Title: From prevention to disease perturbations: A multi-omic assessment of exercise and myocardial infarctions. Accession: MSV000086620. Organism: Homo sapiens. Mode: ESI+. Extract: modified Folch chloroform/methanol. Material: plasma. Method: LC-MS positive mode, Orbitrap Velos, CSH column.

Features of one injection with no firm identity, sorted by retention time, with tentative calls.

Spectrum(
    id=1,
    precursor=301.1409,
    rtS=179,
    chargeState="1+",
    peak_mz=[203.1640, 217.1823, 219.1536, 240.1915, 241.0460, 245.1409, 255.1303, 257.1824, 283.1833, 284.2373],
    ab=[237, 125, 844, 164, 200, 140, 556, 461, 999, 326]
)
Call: Composition C16H22NaO4+; not identified further. Another ion of the same compound would help confirm this.

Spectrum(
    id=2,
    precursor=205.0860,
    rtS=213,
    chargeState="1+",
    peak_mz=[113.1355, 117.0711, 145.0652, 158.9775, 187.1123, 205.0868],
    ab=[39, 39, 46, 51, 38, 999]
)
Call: Ion formula probably C12H13O3+. A better scan would help confirm this.

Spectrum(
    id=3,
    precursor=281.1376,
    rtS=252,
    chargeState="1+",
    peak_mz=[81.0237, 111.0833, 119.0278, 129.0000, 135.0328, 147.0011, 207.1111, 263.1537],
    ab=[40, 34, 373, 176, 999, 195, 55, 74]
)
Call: Composition C15H21O5+; not identified further. A better scan would help confirm this. Some main peaks are unassigned, so the spectrum may be mixed.

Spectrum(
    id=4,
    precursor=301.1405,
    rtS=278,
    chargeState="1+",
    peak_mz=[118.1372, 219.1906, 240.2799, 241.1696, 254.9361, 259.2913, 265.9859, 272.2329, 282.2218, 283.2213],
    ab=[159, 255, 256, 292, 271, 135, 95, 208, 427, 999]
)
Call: Composition C16H22NaO4+; not identified further. Another ion of the same compound would help confirm this.

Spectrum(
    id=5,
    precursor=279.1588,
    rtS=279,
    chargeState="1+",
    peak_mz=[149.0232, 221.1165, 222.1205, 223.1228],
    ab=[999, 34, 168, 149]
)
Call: Likely formula C16H22O4 ([M+H]+, ion C16H23O4+). Class: Benzene and substituted derivatives. Estimated probability 0.79.
Chance of each structure for C16H22O4 [M+H]+: Dibutyl phthalate, CCCCOC(=O)c1ccccc1C(=O)OCCCC: 0.29 | Diisobutyl phthalate, CC(C)COC(=O)c1ccccc1C(=O)OCC(C)C: 0.07 | Octyl hydrogen phthalate, CCCCCCCCOC(=O)c1ccccc1C(=O)O: 0.05 | something else: 0.59
Peak formulas, by exact mass: 149.0232 C8H5O3+

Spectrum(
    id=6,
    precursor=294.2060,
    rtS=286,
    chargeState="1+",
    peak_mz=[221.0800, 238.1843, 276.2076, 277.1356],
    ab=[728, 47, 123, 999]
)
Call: Ion formula probably C17H28NO3+. A better scan would help confirm this. Some main peaks are unassigned, so the spectrum may be mixed.

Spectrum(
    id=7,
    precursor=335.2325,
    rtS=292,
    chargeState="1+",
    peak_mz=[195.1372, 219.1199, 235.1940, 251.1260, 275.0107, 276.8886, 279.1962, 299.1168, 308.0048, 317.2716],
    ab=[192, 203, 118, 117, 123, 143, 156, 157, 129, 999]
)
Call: Ion formula probably C19H31N2O3+. A better scan would help confirm this. Some main peaks are unassigned, so the spectrum may be mixed.

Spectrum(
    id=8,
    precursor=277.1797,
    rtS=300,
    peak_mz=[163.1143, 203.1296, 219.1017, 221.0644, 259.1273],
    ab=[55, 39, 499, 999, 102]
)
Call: Composition C17H25O3+; not identified further. A better scan would help confirm this. Some main peaks are unassigned, so the spectrum may be mixed.

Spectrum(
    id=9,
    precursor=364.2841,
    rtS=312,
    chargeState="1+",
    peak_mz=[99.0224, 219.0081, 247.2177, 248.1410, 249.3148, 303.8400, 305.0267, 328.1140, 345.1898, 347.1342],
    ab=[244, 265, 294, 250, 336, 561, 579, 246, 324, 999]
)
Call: Ion formula probably C22H38NO3+. Some main peaks are unassigned, so the spectrum may be mixed.

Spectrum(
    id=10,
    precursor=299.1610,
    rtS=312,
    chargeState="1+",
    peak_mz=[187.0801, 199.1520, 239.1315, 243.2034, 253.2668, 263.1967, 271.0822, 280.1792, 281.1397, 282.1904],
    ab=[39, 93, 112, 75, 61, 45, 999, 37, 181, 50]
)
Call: Composition C17H24NaO3+; not identified further. Another ion of the same compound would help confirm this. Some main peaks are unassigned, so the spectrum may be mixed.

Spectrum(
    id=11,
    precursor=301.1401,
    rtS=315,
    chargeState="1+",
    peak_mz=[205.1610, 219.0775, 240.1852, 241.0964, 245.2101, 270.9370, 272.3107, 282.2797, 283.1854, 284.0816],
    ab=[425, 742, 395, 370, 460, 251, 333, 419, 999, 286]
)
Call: Ion formula probably C16H22NaO4+.

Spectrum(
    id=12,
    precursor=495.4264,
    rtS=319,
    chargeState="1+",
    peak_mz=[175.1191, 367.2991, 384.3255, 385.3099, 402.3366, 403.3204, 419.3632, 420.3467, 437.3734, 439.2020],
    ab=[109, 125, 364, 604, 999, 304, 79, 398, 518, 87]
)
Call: Tentative formulas, best first: C28H55N4O3+ (53% of fragment height). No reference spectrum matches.

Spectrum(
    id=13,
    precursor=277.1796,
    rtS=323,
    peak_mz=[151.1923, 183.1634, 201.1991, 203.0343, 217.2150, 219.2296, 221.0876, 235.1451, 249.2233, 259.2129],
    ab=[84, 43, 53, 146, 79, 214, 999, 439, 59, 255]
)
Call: Composition C17H25O3+; not identified further. A better scan would help confirm this. Some main peaks are unassigned, so the spectrum may be mixed.

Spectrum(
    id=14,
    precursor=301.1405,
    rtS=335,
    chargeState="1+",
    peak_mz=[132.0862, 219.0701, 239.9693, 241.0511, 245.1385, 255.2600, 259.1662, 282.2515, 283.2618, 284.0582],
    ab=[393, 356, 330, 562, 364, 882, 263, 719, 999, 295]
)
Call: Ion formula probably C16H22NaO4+. A better scan would help confirm this.

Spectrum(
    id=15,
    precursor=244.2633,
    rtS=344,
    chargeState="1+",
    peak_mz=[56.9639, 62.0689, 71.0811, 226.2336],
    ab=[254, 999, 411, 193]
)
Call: Ion formula probably C15H34NO+. A better scan would help confirm this. Some main peaks are unassigned, so the spectrum may be mixed.

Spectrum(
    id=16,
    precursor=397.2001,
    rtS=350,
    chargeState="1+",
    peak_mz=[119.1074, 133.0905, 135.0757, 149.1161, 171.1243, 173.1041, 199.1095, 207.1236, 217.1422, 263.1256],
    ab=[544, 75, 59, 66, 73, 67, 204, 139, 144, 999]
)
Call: Composition C24H29O5+; not identified further. A better scan would help confirm this.

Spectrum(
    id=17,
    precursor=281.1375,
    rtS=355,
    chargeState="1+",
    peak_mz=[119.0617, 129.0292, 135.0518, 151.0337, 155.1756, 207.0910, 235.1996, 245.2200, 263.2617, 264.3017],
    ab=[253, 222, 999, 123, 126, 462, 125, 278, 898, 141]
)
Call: Composition C15H21O5+; not identified further. A better scan would help confirm this. Some main peaks are unassigned, so the spectrum may be mixed.

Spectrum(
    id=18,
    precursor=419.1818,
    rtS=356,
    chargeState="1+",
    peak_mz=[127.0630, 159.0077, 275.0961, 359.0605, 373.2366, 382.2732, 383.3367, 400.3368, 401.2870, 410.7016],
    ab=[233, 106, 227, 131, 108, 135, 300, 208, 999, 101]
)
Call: Ion formula probably C24H28NaO5+. Another ion of the same compound would help confirm this. Some main peaks are unassigned, so the spectrum may be mixed.

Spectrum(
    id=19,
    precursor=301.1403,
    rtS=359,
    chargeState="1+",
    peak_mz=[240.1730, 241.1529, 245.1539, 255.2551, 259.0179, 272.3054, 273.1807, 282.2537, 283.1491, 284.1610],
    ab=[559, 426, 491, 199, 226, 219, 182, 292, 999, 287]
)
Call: Ion formula probably C16H22NaO4+. A better scan would help confirm this.

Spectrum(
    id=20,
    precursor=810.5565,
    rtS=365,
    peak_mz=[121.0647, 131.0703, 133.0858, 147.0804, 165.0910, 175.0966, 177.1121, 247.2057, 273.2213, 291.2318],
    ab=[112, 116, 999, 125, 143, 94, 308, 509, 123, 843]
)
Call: Tentatively CCCCCCCCCc1ccc(OCCOCCOCCOCCOCCOCCOCCOCCOCCOCCOCCOCCOCCO)cc1 or a related isomer (C41H76O14, [M+NH4]+). Class: Phenol ethers. Estimated probability 0.53.
Chance of each structure for C41H76O14 [M+NH4]+: CCCCCCCCCc1ccc(OCCOCCOCCOCCOCCOCCOCCOCCOCCOCCOCCOCCOCCO)cc1: 0.38 | CCC(C)CCC(CC)c1ccc(OCCOCCOCCOCCOCCOCCOCCOCCOCCOCCOCCOCCOCCO)cc1: 0.06 | CCCCCCC(C)(C)c1ccc(OCCOCCOCCOCCOCCOCCOCCOCCOCCOCCOCCOCCOCCO)cc1: 0.05 | CCCCCC(C)(CC)c1ccc(OCCOCCOCCOCCOCCOCCOCCOCCOCCOCCOCCOCCOCCO)cc1: 0.04 | something else: 0.47
Peak formulas, by exact mass: 291.2318 C19H31O2+ | 273.2213 C19H29O+ | 247.2057 C17H27O+ | 177.1121 C8H17O4+ | 175.0966 C8H15O4+ | 165.0910 C10H13O2+ | 147.0804 C10H11O+ | 133.0858 C6H13O3+ | 131.0703 C6H11O3+ | 121.0647 C8H9O+

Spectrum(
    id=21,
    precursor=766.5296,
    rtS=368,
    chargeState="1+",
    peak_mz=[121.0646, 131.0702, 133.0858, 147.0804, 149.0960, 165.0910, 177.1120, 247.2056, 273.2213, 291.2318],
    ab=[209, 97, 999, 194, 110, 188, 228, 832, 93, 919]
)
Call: Tentatively CCCCCCCCCc1ccc(OCCOCCOCCOCCOCCOCCOCCOCCOCCOCCOCCOCCO)cc1 or a related isomer (C39H72O13, [M+NH4]+). Class: Phenol ethers. Estimated probability 0.53.
Chance of each structure for C39H72O13 [M+NH4]+: CCCCCCCCCc1ccc(OCCOCCOCCOCCOCCOCCOCCOCCOCCOCCOCCOCCO)cc1: 0.36 | CCC(C)CCC(CC)c1ccc(OCCOCCOCCOCCOCCOCCOCCOCCOCCOCCOCCOCCO)cc1: 0.04 | CCCCCCC(C)(C)c1ccc(OCCOCCOCCOCCOCCOCCOCCOCCOCCOCCOCCOCCO)cc1: 0.03 | something else: 0.57
Peak formulas, by exact mass: 291.2318 C19H31O2+ | 273.2213 C19H29O+ | 247.2056 C17H27O+ | 177.1120 C8H17O4+ | 165.0910 C10H13O2+ | 149.0960 C10H13O+ | 147.0804 C10H11O+ | 133.0858 C6H13O3+ | 131.0702 C6H11O3+ | 121.0646 C8H9O+

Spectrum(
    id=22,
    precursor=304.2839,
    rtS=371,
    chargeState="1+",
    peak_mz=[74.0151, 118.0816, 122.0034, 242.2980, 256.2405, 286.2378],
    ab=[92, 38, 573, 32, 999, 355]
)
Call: Ion formula probably C17H38NO3+. Estimated probability 0.56.

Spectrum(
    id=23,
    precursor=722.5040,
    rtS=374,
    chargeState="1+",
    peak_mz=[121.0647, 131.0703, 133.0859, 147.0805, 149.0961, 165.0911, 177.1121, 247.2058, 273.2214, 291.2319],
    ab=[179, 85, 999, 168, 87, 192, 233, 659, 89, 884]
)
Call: Tentatively CCCCCCCCCc1ccc(OCCOCCOCCOCCOCCOCCOCCOCCOCCOCCOCCO)cc1 or a related isomer (C37H68O12, [M+NH4]+). Class: Phenol ethers. Estimated probability 0.53.
Chance of each structure for C37H68O12 [M+NH4]+: CCCCCCCCCc1ccc(OCCOCCOCCOCCOCCOCCOCCOCCOCCOCCOCCO)cc1: 0.39 | CCCCCCC(C)(C)c1ccc(OCCOCCOCCOCCOCCOCCOCCOCCOCCOCCOCCO)cc1: 0.05 | CCC(C)CCC(CC)c1ccc(OCCOCCOCCOCCOCCOCCOCCOCCOCCOCCOCCO)cc1: 0.05 | CCCCCC(C)(CC)c1ccc(OCCOCCOCCOCCOCCOCCOCCOCCOCCOCCOCCO)cc1: 0.04 | something else: 0.47
Peak formulas, by exact mass: 291.2319 C19H31O2+ | 273.2214 C19H29O+ | 247.2058 C17H27O+ | 177.1121 C8H17O4+ | 165.0911 C10H13O2+ | 149.0961 C10H13O+ | 147.0805 C10H11O+ | 133.0859 C6H13O3+ | 131.0703 C6H11O3+ | 121.0647 C8H9O+

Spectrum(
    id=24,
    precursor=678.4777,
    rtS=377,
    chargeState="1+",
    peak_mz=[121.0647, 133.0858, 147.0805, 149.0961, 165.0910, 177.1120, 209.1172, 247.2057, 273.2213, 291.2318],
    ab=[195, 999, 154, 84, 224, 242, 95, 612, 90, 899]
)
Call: Tentatively CCCCCCCCCc1ccc(OCCOCCOCCOCCOCCOCCOCCOCCOCCOCCO)cc1 or a related isomer (C35H64O11, [M+NH4]+). Estimated probability 0.53.
Chance of each structure for C35H64O11 [M+NH4]+: CCCCCCCCCc1ccc(OCCOCCOCCOCCOCCOCCOCCOCCOCCOCCO)cc1: 0.34 | CC(C)CC(C)CC(C)c1ccc(OCCOCCOCCOCCOCCOCCOCCOCCOCCOCCO)cc1: 0.06 | CCC(C)CCC(CC)c1ccc(OCCOCCOCCOCCOCCOCCOCCOCCOCCOCCO)cc1: 0.06 | CCCCCCC(C)(C)c1ccc(OCCOCCOCCOCCOCCOCCOCCOCCOCCOCCO)cc1: 0.04 | CC(C)CCCCCCc1ccc(OCCOCCOCCOCCOCCOCCOCCOCCOCCOCCO)cc1: 0.03 | something else: 0.47
Peak formulas, by exact mass: 291.2318 C19H31O2+ | 273.2213 C19H29O+ | 247.2057 C17H27O+ | 209.1172 C12H17O3+ | 177.1120 C8H17O4+ | 165.0910 C10H13O2+ | 149.0961 C10H13O+ | 147.0805 C10H11O+ | 133.0858 C6H13O3+ | 121.0647 C8H9O+

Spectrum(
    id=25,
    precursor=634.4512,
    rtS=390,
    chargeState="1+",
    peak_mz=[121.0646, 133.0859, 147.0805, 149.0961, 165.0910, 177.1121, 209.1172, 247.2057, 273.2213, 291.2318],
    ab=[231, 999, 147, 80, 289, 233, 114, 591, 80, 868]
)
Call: Tentatively Nonoxynol-9, CCCCCCCCCc1ccc(OCCOCCOCCOCCOCCOCCOCCOCCOCCO)cc1 (C33H60O10, [M+NH4]+). Class: Phenol ethers. Estimated probability 0.52.
Chance of each structure for C33H60O10 [M+NH4]+: Nonoxynol-9, CCCCCCCCCc1ccc(OCCOCCOCCOCCOCCOCCOCCOCCOCCO)cc1: 0.52 | CCC(C)CCC(CC)c1ccc(OCCOCCOCCOCCOCCOCCOCCOCCOCCO)cc1: 0.07 | CCC(C)CC(C)(CC)c1ccc(OCCOCCOCCOCCOCCOCCOCCOCCOCCO)cc1: 0.06 | CCCCCCC(C)(C)c1ccc(OCCOCCOCCOCCOCCOCCOCCOCCOCCO)cc1: 0.05 | something else: 0.30
Peak formulas, by exact mass: 291.2318 C19H31O2+ | 273.2213 C19H29O+ | 247.2057 C17H27O+ | 209.1172 C12H17O3+ | 177.1121 C8H17O4+ | 165.0910 C10H13O2+ | 149.0961 C10H13O+ | 147.0805 C10H11O+ | 133.0859 C6H13O3+ | 121.0646 C8H9O+

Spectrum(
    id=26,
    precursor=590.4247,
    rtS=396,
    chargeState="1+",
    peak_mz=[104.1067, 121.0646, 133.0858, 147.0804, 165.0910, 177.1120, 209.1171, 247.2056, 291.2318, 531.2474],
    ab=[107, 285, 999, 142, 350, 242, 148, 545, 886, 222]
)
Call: Tentatively CCCCCCCCCc1ccc(OCCOCCOCCOCCOCCOCCOCCOCCO)cc1 or a related isomer (C31H56O9, [M+NH4]+). Estimated probability 0.52.
Chance of each structure for C31H56O9 [M+NH4]+: CCCCCCCCCc1ccc(OCCOCCOCCOCCOCCOCCOCCOCCO)cc1: 0.40 | CCCCCCC(C)(C)c1ccc(OCCOCCOCCOCCOCCOCCOCCOCCO)cc1: 0.08 | CCCCC(CCCC)c1ccc(OCCOCCOCCOCCOCCOCCOCCOCCO)cc1: 0.04 | CCC(C)CCC(CC)c1ccc(OCCOCCOCCOCCOCCOCCOCCOCCO)cc1: 0.04 | something else: 0.44
Peak formulas, by exact mass: 291.2318 C19H31O2+ | 247.2056 C17H27O+ | 209.1171 C12H17O3+ | 165.0910 C10H13O2+ | 147.0804 C10H11O+ | 121.0646 C8H9O+

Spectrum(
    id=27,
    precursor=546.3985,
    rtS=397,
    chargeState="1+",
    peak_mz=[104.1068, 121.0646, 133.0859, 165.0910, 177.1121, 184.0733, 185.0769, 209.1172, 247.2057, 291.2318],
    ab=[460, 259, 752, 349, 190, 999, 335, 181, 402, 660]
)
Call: Fragments with one fitting formula: 133.0859 C6H13O3+, 121.0646 C8H9O+, 104.1068 C5H14NO+. Formula: undetermined. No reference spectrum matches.

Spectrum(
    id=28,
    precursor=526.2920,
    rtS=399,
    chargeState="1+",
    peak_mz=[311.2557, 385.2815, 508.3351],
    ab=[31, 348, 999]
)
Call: Composition C27H45NO7P+; not identified further. A better scan would help confirm this. Some main peaks are unassigned, so the spectrum may be mixed.

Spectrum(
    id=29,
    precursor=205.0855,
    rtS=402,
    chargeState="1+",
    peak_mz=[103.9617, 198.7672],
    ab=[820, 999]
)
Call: Ion formula probably C12H13O3+. A better scan would help confirm this.

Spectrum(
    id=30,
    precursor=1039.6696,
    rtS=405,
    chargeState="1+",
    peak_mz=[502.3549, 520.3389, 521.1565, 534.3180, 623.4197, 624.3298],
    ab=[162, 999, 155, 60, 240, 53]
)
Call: Ion formula probably C52H101N2O14P2+. A better scan would help confirm this. Some main peaks are unassigned, so the spectrum may be mixed.
